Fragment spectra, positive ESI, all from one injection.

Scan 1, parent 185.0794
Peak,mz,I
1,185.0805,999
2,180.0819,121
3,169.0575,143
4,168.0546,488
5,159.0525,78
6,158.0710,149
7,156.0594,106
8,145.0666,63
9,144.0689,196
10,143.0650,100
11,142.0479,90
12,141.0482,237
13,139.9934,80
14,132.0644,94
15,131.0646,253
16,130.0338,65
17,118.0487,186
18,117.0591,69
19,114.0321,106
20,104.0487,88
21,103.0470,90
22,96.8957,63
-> Losses from the precursor: NH3 to 168.0546. Low-mass fragments fit 118.0487 C4H8NO3+. Retention 1.0 min.

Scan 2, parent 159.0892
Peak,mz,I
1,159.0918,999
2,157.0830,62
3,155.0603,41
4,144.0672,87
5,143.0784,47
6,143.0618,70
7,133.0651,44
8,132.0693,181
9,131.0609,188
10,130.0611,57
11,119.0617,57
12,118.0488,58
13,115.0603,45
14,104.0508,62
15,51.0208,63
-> Likely formula C10H10N2 ([M+H]+, ion C10H11N2+). This scan alone may not settle the call. Confidence 0.73. Retention 0.8 min.
Annotated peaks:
  104.0508 C7H6N+ (C3H5N lost)
  119.0617 C7H7N2+ (C3H4 lost)
  131.0609 C8H7N2+ (C2H4 lost)
  143.0618 C9H7N2+ (CH4 lost)
  159.0918 C10H11N2+ (precursor)

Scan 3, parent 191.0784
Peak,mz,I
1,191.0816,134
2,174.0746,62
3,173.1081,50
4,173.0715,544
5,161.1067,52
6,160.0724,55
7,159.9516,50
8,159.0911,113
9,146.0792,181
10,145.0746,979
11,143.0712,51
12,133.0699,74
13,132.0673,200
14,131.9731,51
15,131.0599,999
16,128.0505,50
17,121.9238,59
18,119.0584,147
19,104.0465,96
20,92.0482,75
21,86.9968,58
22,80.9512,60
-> Likely Procodazole, O=C(O)CCc1nc2ccccc2[nH]1 (C10H10N2O2, [M+H]+). Class: Benzimidazoles. This scan alone may not settle the call. Confidence 0.89. Retention 0.7 min.
Structure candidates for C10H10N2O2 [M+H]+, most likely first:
  Procodazole, O=C(O)CCc1nc2ccccc2[nH]1 0.89
  something else 0.11
Annotated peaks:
  92.0482 C6H6N+ (C4H5NO2 lost)
  128.0505 C9H6N+ (CH5NO2 lost)
  131.0599 C8H7N2+ from *Cc1nc2ccccc2[nH]1
  145.0746 C9H9N2+ (CH2O2 lost)
  173.0715 C10H9N2O+ (H2O lost)
  191.0816 C10H11N2O2+ (precursor)

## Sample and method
Acquired on: impact
Preparation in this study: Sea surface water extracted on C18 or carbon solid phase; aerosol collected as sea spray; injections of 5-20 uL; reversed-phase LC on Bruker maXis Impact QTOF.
Run details: extract: C18 solid-phase filter; method: injection 20 uL; material: sea surface water
Project: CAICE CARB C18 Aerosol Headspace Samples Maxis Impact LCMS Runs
